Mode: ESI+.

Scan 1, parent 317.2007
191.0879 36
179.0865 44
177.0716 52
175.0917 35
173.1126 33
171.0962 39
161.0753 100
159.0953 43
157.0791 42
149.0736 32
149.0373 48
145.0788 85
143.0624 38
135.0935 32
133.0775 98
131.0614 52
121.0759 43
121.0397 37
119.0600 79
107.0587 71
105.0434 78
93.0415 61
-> Small ions: 119.0600 C7H7N2+. Elutes at 5.5 min.

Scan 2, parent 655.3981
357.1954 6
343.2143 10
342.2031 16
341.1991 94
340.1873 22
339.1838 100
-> Ion formula probably C40H56NaO6+. Elutes at 5.5 min.

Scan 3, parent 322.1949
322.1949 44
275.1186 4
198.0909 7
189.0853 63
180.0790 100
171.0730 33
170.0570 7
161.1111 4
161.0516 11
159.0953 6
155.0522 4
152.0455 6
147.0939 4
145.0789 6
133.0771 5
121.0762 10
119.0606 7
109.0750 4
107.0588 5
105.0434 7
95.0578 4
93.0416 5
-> Small ions: 119.0606 C7H7N2+. Elutes at 5.6 min.

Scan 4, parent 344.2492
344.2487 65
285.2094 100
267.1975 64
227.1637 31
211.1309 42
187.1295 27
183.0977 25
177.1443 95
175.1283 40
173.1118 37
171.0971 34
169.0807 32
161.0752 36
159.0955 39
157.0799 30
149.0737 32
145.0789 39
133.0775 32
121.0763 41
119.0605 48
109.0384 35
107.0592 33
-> Small ions: 119.0605 C7H7N2+. Elutes at 5.6 min.

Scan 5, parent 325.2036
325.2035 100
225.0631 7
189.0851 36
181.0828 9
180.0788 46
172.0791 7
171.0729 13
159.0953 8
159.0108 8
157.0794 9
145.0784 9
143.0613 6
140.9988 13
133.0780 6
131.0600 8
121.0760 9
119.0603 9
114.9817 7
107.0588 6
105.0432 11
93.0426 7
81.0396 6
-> Small ions: 119.0603 C7H7N2+. Elutes at 5.6 min.

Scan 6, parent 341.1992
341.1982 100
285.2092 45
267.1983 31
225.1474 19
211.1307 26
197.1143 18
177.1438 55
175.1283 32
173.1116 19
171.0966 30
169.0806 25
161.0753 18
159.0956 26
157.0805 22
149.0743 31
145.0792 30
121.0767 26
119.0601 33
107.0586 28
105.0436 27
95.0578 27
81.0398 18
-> Losses from the precursor: C2H2O3 to 267.1983. Small ions: 119.0601 C7H7N2+. Elutes at 5.6 min.

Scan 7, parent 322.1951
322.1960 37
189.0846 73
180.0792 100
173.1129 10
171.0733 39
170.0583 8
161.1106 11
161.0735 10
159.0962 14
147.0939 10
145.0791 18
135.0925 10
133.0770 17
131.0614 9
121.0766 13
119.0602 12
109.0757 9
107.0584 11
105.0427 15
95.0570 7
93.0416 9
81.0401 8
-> Small ions: 119.0602 C7H7N2+, 109.0757 C6H9N2+. Elutes at 5.6 min.

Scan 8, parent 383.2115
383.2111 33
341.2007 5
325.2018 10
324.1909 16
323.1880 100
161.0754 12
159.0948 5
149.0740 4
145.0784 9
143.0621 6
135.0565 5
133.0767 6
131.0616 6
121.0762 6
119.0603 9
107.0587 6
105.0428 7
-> Small ions: 119.0603 C7H7N2+. Elutes at 5.7 min.

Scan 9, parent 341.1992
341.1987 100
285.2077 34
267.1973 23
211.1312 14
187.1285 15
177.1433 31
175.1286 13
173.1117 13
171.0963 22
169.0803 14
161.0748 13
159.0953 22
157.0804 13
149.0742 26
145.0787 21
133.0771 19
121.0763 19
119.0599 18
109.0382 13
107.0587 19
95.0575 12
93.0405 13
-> Losses from the precursor: C2H2O3 to 267.1973. Small ions: 119.0599 C7H7N2+. Elutes at 5.7 min.

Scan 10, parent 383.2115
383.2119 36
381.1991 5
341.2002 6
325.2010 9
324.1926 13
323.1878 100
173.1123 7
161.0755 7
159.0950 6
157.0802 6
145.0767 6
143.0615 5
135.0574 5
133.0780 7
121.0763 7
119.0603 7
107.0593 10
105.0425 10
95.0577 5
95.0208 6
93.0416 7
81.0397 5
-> Small ions: 119.0603 C7H7N2+. Elutes at 5.7 min.

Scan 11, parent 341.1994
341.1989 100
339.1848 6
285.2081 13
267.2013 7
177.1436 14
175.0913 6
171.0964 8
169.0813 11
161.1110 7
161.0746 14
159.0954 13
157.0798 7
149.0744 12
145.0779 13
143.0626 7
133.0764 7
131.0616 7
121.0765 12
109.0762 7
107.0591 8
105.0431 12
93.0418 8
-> Small ions: 109.0762 C6H9N2+. Elutes at 5.7 min.

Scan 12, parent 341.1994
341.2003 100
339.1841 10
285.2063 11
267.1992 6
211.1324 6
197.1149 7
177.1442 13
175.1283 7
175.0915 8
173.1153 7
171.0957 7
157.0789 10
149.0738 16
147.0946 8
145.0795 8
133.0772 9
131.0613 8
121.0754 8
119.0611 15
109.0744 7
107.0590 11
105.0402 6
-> Losses from the precursor: C2H2O3 to 267.1992. Elutes at 5.7 min.

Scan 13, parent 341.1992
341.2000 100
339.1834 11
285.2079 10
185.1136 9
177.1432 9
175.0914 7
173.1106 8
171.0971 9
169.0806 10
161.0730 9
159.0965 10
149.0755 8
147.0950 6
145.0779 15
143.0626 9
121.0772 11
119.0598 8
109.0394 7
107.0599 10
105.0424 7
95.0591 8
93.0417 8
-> Small ions: 119.0598 C7H7N2+, 109.0394 C5H5N2O+, 107.0599 C6H7N2+. Elutes at 5.8 min.

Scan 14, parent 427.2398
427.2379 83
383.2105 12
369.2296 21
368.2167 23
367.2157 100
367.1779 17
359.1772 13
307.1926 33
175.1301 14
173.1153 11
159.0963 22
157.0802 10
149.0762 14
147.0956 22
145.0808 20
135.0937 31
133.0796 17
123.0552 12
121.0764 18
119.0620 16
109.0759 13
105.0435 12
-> Losses from the precursor: C5H8 to 359.1772. Small ions: 123.0552 C6H7N2O+, 109.0759 C6H9N2+. Elutes at 5.8 min.

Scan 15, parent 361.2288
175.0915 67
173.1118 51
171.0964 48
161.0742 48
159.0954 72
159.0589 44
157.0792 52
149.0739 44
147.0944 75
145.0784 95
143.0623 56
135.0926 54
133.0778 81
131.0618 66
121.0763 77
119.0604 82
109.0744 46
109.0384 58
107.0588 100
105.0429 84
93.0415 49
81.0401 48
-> Small ions: 119.0604 C7H7N2+. Elutes at 5.8 min.

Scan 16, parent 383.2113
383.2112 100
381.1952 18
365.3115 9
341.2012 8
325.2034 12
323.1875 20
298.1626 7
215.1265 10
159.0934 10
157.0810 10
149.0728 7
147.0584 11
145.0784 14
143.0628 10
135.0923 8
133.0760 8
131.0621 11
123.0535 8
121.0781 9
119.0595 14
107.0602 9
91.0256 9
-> Losses from the precursor: C2H2O to 341.2012. Small ions: 107.0602 C6H7N2+. Elutes at 5.8 min.

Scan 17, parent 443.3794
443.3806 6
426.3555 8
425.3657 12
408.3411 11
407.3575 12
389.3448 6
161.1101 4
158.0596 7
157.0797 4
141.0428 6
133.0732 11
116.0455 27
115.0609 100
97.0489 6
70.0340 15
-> Losses from the precursor: H2O + NH3 to 408.3411, 2 H2O to 407.3575. Elutes at 5.9 min.

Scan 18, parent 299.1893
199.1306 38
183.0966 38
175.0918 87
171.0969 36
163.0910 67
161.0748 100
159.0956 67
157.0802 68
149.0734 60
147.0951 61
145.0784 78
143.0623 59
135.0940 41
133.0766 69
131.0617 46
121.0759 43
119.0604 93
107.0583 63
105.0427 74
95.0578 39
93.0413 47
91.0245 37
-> Unknown. Elutes at 5.9 min.

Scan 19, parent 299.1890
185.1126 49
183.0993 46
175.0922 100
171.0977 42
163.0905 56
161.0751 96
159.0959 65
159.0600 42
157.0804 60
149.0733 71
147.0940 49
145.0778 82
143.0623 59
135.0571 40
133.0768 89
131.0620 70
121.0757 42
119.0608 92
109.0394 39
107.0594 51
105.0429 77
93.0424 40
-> Small ions: 119.0608 C7H7N2+, 109.0394 C5H5N2O+. Elutes at 5.9 min.

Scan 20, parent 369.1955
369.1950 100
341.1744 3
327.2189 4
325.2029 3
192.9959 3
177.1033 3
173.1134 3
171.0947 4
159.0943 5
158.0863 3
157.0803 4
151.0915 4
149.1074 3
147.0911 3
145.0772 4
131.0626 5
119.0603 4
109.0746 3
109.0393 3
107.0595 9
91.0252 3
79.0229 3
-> Small ions: 149.1074 C9H13N2+, 147.0911 C9H11N2+, 119.0603 C7H7N2+, 109.0393 C5H5N2O+. Elutes at 5.9 min.

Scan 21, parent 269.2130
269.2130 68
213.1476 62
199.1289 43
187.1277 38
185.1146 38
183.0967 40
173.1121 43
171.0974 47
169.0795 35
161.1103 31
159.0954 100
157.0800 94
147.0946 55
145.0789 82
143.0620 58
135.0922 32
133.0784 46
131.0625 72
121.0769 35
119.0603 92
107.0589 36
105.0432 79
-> No confident match or formula. Elutes at 5.9 min.

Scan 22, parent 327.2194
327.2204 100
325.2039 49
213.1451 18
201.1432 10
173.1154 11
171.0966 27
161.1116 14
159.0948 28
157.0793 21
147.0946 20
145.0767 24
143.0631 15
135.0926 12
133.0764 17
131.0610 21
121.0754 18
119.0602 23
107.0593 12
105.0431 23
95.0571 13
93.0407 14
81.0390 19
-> Small ions: 119.0602 C7H7N2+. Elutes at 6.0 min.

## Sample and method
Organism or sample type: Sarcophyton glaucum
Instrument: maXis
This injection: extract: dichloromethane-methanol (1:1); latitude and longitude as deposited: 7.21 N, 134.38 E; material: soft coral tissue, dried; method: C18 reverse phase, ESI positive, maXis; genotype: clade D
Study: Sarcophyton coral samples from Palau
